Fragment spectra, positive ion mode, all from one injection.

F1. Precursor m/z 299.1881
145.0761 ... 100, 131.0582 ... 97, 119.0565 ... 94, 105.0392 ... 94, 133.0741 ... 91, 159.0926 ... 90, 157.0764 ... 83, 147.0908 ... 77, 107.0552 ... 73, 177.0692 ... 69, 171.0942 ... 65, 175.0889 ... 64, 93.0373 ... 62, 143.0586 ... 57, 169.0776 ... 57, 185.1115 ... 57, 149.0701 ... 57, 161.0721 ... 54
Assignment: No confident formula. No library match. tR 242 s.

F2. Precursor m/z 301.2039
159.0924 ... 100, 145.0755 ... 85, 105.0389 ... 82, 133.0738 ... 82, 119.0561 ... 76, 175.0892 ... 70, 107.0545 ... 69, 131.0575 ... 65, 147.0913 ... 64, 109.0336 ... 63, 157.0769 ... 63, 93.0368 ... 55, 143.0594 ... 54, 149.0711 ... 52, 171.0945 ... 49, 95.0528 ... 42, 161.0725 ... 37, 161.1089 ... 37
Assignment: No confident formula. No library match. tR 236 s.

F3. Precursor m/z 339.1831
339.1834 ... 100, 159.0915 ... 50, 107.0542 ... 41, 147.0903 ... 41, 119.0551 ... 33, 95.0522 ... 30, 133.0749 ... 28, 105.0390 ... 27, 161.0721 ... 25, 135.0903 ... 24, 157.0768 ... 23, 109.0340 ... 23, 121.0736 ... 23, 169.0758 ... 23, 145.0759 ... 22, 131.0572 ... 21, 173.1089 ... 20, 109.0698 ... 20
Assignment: Tentative composition C19H23N4O2+. This scan alone may not settle the call. tR 242 s.

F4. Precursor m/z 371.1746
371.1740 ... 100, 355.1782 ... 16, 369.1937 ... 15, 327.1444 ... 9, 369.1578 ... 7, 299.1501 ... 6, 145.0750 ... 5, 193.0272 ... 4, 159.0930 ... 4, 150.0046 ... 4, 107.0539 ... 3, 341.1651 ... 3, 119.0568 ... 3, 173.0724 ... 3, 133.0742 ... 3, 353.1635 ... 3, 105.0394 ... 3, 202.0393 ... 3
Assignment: Precursor loses H2O to 353.1635. No confident formula. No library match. tR 219 s.

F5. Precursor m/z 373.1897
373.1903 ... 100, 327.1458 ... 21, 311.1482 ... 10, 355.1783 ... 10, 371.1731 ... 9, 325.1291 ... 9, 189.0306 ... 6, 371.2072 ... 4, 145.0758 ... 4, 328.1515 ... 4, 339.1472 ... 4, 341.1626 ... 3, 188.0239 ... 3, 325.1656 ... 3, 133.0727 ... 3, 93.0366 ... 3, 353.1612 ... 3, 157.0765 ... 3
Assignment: Precursor loses H2O to 355.1783, CH4O to 341.1626. No confident formula. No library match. tR 242 s.

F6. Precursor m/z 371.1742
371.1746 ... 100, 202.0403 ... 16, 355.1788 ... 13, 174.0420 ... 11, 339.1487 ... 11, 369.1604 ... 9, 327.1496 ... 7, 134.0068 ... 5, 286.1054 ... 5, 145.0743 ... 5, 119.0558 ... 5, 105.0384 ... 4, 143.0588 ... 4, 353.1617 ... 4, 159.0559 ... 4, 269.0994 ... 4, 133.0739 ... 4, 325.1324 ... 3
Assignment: Precursor loses C2H6O to 325.1324. No confident formula. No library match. tR 217 s.

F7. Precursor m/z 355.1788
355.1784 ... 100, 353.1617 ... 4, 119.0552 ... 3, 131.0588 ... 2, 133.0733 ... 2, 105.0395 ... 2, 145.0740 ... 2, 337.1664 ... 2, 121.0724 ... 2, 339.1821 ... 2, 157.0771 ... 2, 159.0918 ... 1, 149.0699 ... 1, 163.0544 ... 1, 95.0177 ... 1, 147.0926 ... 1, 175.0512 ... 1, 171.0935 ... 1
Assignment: No confident formula. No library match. tR 214 s.

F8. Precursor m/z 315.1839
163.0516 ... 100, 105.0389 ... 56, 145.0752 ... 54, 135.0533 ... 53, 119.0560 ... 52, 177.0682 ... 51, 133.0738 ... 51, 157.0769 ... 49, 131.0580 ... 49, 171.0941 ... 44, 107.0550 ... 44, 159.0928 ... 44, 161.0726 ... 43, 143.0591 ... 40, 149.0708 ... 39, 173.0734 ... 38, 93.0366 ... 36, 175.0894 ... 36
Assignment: No confident formula. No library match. tR 238 s.

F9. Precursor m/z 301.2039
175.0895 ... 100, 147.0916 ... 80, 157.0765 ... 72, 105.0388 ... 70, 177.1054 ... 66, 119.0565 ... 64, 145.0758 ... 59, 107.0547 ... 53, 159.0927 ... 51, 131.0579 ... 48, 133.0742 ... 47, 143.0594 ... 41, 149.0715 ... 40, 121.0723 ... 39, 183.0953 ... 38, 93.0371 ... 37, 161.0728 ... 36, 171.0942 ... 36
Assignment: No confident formula. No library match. tR 219 s.

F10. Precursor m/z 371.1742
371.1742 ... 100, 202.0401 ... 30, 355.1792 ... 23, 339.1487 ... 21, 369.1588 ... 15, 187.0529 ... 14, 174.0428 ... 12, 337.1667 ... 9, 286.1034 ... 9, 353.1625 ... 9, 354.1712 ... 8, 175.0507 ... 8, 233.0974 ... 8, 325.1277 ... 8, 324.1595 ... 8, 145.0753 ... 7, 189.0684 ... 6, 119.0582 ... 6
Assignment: Precursor loses H2O to 353.1625. No confident formula. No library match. tR 216 s.

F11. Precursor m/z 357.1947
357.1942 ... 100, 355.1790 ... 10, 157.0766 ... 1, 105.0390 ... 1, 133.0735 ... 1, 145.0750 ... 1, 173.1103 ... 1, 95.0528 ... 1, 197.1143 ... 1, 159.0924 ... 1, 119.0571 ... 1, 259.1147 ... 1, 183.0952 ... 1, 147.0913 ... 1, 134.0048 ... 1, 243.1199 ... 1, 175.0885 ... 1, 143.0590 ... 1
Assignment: Formula candidates: C17H30N2O4P+, score 0.48. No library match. tR 240 s.

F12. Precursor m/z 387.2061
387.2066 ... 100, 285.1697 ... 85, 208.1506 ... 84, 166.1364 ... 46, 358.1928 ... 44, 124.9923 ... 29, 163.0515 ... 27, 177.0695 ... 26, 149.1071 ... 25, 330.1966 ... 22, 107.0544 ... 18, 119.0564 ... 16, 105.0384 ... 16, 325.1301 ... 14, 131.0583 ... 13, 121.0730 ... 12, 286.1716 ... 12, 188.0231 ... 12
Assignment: Fragments with one fitting formula: 149.1071 C9H13N2+. No confident formula. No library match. tR 227 s.

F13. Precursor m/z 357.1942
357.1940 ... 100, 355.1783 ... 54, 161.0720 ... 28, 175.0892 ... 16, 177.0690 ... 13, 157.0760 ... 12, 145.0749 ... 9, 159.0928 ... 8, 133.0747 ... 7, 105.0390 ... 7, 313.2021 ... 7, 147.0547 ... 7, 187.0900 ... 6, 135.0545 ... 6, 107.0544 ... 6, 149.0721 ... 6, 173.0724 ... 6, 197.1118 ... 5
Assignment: Formula candidates: C17H30N2O4P+, score 0.19. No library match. tR 223 s.

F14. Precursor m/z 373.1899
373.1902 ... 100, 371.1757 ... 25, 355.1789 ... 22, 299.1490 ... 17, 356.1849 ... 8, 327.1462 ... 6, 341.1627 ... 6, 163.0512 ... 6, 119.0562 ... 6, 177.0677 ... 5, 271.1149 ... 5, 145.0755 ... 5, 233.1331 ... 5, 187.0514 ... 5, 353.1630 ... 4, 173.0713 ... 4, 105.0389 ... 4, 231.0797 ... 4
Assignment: Precursor loses H2O to 355.1789, CH4O to 341.1627, C2H6O to 327.1462. No confident formula. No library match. tR 224 s.

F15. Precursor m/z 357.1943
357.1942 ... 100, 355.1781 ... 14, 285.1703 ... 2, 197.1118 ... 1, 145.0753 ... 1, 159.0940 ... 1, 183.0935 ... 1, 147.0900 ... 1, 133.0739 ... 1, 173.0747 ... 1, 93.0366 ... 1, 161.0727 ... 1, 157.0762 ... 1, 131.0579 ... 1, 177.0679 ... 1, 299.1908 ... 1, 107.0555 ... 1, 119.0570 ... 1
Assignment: Formula candidates: C17H30N2O4P+, score 0.51. If right, neutral C17H29N2O4P, [M+H]+. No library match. tR 220 s.

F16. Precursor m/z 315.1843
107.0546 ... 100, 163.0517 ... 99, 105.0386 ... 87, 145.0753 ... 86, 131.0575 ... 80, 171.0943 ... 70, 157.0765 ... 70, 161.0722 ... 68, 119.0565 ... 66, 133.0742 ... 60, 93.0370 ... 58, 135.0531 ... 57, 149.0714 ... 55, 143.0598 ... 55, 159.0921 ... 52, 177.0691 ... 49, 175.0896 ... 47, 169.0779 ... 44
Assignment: Fragments with one fitting formula: 143.0598 C9H7N2+. No confident formula. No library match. tR 240 s.

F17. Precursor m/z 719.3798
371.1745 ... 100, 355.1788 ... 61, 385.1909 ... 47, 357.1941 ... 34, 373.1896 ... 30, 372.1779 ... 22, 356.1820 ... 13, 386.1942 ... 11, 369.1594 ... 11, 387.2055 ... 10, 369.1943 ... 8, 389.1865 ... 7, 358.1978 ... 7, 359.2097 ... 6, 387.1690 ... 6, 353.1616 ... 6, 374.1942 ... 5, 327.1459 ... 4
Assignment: Formula candidates: C34H59N2O12S+, score 0.20. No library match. tR 218 s.

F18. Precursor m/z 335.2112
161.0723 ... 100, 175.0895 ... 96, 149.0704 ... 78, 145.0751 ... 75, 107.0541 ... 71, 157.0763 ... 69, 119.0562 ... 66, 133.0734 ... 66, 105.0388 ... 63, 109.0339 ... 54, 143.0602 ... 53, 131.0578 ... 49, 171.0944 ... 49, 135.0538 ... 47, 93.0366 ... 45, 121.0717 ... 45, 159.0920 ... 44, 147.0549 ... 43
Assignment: Fragments with one fitting formula: 143.0602 C9H7N2+. No confident formula. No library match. tR 217 s.

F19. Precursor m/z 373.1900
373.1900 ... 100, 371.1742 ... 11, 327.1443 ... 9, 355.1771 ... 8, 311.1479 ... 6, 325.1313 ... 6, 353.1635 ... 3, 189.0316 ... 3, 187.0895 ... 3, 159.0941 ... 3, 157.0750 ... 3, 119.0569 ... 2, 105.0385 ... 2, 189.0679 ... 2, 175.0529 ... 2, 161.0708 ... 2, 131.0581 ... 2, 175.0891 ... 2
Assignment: No confident formula. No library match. tR 243 s.

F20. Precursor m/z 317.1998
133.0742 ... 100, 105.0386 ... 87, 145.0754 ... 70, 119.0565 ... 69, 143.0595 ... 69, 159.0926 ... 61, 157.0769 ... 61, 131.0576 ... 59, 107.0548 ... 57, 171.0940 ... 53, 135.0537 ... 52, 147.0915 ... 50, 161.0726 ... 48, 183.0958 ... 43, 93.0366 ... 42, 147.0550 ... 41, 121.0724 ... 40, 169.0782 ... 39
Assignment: No confident formula. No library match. tR 219 s.

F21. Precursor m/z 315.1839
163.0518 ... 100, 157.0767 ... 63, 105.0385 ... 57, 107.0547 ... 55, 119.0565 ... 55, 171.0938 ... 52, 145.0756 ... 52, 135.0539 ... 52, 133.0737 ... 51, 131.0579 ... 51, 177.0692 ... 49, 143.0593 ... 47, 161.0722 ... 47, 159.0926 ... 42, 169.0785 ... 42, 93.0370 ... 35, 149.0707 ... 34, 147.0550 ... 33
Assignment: No confident formula. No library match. tR 213 s.

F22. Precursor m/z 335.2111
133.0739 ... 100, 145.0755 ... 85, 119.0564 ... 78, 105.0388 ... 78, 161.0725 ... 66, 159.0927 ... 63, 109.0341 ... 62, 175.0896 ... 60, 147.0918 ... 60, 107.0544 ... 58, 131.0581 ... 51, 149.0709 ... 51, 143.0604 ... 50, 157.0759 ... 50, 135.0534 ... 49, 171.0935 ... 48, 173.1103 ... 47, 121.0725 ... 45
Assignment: Fragments with one fitting formula: 143.0604 C9H7N2+. No confident formula. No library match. tR 221 s.

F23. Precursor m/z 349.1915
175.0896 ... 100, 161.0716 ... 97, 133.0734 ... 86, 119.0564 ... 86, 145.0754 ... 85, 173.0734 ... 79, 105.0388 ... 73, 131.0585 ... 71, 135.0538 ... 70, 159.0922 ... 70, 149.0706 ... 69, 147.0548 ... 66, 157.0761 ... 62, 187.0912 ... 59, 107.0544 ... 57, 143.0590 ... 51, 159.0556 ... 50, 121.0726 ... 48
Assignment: No confident formula. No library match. tR 220 s.

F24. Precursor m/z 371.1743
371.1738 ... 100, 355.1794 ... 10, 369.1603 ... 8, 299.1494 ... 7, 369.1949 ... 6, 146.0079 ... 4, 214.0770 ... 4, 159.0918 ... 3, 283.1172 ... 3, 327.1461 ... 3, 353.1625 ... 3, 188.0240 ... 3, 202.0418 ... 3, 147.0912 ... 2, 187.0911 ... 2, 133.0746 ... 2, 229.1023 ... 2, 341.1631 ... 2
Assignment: Precursor loses H2O to 353.1625, CH2O to 341.1631. No confident formula. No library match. tR 221 s.

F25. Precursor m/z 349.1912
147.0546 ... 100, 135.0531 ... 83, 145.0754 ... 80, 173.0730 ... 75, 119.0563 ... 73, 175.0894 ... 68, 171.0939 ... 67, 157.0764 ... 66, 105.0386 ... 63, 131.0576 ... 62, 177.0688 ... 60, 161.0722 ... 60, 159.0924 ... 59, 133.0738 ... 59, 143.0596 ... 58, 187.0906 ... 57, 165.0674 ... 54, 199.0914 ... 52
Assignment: No confident formula. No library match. tR 216 s.

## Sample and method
Source: Sarcophyton glaucum
Mass spectrometer: maXis
Preparation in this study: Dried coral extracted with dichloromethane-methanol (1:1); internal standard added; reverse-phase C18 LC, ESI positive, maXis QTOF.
This injection: latitude and longitude as deposited: 7.54 N, 134.47 E; genotype: clade D; extract: dichloromethane-methanol (1:1); material: soft coral tissue, dried; method: C18 reverse phase, ESI positive, maXis
Dataset: Sarcophyton coral samples from Palau
Keywords: coral
